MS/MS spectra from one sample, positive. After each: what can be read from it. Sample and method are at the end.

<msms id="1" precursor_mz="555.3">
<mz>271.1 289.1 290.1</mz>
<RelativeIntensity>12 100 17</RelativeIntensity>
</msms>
Tentative composition C30H44NaO8+. Elutes at 306 s.

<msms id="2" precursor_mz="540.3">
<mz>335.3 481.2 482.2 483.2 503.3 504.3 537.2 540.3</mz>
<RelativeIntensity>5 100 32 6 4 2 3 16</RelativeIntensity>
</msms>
Ion C26H48NNaO7P+, likely [M+Na]+ of C26H48NO7P; structure open. Elutes at 364 s.

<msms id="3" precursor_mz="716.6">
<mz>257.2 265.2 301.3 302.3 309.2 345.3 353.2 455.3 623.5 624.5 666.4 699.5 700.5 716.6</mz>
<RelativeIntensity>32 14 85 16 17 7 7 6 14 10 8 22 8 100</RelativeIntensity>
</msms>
Tentative composition C36H78NO12+. The call may need more than this one scan. Elutes at 492 s.
Chance of each structure for C36H74O12 [M+NH4]+: CCCCCCCCCCCCCCOCCOCCOCCOCCOCCOCCOCCOCCOCCOCCOCCO 0.20; something else 0.80

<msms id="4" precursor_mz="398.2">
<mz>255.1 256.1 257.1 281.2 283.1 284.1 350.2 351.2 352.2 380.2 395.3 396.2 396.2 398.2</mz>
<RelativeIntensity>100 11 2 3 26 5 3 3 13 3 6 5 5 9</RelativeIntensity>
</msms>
Tentative composition C21H24N3O5+. Elutes at 184 s.

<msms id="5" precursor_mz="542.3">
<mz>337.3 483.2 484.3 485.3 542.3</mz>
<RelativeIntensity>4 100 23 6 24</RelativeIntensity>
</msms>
Ion C26H50NNaO7P+, likely [M+Na]+ of C26H50NO7P; structure open. Elutes at 390 s.

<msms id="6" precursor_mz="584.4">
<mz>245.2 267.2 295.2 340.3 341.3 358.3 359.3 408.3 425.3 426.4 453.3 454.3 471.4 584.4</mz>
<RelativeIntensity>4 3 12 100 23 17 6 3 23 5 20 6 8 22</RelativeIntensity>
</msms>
Tentatively CCC(C)C(NC(=O)C(CC(C)C)NC(=O)C(NC(=O)C(CC(C)C)NC(=O)C(N)CC(C)C)C(C)CC)C(=O)O or a related isomer (C30H57N5O6, [M+H]+). Elutes at 277 s.
Chance of each structure for C30H57N5O6 [M+H]+: CC(C)CC(N)C(=O)NC(CC(C)C)C(=O)NC(CC(C)C)C(=O)NC(CC(C)C)C(=O)NC(CC(C)C)C(=O)O 0.17; CCC(C)C(NC(=O)C(CC(C)C)NC(=O)C(NC(=O)C(CC(C)C)NC(=O)C(N)CC(C)C)C(C)CC)C(=O)O 0.05; something else 0.78

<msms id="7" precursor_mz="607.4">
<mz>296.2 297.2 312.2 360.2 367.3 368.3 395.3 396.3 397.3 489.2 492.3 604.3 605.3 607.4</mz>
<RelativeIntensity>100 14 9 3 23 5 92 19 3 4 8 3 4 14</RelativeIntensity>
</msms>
Tentatively CC(C)C(NC(=O)C1CCCN1)C(=O)NC(C(=O)NC(C(=O)N1CCCC1C(=O)N1CCCC1C(=O)O)C(C)C)C(C)C or a related isomer (C30H50N6O7, [M+H]+). Elutes at 126 s.
Chance of each structure for C30H50N6O7 [M+H]+: CC(C)C(NC(=O)C1CCCN1)C(=O)NC(C(=O)NC(C(=O)N1CCCC1C(=O)N1CCCC1C(=O)O)C(C)C)C(C)C 0.10; something else 0.90

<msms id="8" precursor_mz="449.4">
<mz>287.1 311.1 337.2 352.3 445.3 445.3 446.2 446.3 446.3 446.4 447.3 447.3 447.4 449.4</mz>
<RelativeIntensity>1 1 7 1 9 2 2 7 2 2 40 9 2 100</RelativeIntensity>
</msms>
Tentative composition C26H50NaO4+. Elutes at 653 s.

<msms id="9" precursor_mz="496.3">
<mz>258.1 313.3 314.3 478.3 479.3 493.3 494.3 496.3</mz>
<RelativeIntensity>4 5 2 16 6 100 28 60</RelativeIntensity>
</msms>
Tentative composition C24H51NO7P+. Elutes at 412 s.

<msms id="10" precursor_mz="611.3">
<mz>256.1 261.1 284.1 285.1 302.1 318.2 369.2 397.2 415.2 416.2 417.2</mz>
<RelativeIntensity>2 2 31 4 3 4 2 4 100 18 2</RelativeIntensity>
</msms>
Ion C27H43N6O10+, likely [M+H]+ of C27H42N6O10; structure open. Elutes at 159 s.

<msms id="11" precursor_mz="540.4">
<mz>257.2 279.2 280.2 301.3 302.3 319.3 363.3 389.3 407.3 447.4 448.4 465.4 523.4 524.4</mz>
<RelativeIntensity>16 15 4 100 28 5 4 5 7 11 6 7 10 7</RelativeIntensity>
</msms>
Tentative composition C28H62NO8+. Elutes at 500 s.

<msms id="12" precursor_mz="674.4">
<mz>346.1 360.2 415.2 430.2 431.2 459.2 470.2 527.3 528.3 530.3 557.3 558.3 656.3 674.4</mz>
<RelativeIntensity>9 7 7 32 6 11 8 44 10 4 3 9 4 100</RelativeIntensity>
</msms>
Tentative composition C32H48N7O9+. Elutes at 124 s.
Chance of each structure for C32H47N7O9 [M+H]+: CC(C)C(NC(=O)C(CO)NC(=O)C(CCC(N)=O)NC(=O)C1CCCN1C(=O)C1CCCN1C(=O)C(N)Cc1ccccc1)C(=O)O 0.42; something else 0.58

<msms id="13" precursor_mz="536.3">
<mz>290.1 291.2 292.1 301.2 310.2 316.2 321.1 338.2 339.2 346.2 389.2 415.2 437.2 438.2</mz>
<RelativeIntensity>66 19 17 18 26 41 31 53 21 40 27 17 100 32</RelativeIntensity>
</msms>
Ion C29H38N5O5+, likely [M+H]+ of C29H37N5O5; structure open. Elutes at 332 s.

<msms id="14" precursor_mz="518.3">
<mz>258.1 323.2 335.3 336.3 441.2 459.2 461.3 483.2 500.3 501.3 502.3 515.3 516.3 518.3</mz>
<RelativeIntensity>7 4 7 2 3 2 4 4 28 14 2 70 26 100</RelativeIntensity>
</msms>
Tentative composition C26H49NO7P+. Another ion of the same compound would help confirm this. Elutes at 362 s.

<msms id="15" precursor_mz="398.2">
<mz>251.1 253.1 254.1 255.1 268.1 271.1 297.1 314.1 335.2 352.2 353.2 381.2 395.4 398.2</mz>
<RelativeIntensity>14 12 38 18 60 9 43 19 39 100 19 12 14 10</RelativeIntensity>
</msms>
Ion C24H32NO4+, likely [M+H]+ of C24H31NO4; structure open. Elutes at 252 s.

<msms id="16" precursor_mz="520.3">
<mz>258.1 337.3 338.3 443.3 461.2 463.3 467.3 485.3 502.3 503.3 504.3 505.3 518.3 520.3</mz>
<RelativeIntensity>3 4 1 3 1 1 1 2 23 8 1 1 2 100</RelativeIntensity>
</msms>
Tentative composition C26H51NO7P+. Elutes at 391 s.

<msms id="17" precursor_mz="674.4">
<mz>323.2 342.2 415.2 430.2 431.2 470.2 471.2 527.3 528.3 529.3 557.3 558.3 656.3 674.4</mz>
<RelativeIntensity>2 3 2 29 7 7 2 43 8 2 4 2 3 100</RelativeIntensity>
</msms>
Ion C32H48N7O9+, likely [M+H]+ of C32H47N7O9; structure open. Elutes at 147 s.
Chance of each structure for C32H47N7O9 [M+H]+: CC(C)C(NC(=O)C(CO)NC(=O)C(CCC(N)=O)NC(=O)C1CCCN1C(=O)C1CCCN1C(=O)C(N)Cc1ccccc1)C(=O)O 0.42; something else 0.58

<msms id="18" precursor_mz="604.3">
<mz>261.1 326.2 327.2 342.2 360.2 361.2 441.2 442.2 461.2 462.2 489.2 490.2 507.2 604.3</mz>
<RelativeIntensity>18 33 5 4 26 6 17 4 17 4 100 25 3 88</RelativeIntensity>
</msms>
Tentatively beta-casochemotide-1, CC(C)C(NC(=O)C1CCCN1C(=O)C(N)Cc1ccc(O)cc1)C(=O)NC(CCC(=O)O)C(=O)N1CCCC1C(=O)O or a related isomer (C29H41N5O9, [M+H]+). Elutes at 110 s.
Chance of each structure for C29H41N5O9 [M+H]+: beta-casochemotide-1, CC(C)C(NC(=O)C1CCCN1C(=O)C(N)Cc1ccc(O)cc1)C(=O)NC(CCC(=O)O)C(=O)N1CCCC1C(=O)O 0.40; something else 0.60

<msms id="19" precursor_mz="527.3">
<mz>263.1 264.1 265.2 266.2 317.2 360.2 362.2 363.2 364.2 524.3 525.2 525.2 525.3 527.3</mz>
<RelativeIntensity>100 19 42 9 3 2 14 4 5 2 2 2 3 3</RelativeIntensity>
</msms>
Tentatively Bilaid C, CC(C)C(NC(=O)C(N)Cc1ccc(O)cc1)C(=O)NC(C(=O)NC(Cc1ccccc1)C(=O)O)C(C)C or a related isomer (C28H38N4O6, [M+H]+). Elutes at 210 s.
Chance of each structure for C28H38N4O6 [M+H]+: Bilaid C, CC(C)C(NC(=O)C(N)Cc1ccc(O)cc1)C(=O)NC(C(=O)NC(Cc1ccccc1)C(=O)O)C(C)C 0.37; something else 0.63

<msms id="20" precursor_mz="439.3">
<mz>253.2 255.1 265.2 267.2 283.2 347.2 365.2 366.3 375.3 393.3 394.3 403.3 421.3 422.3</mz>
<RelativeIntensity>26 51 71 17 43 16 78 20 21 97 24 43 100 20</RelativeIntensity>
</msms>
Ion C28H39O4+, likely [M+H]+ of C28H38O4; structure open. Elutes at 359 s.

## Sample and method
Species: Fungus (unidentified, possibly Aspergillus)
Sample: setting: brine lake
Keywords: Aspergillus
Accession: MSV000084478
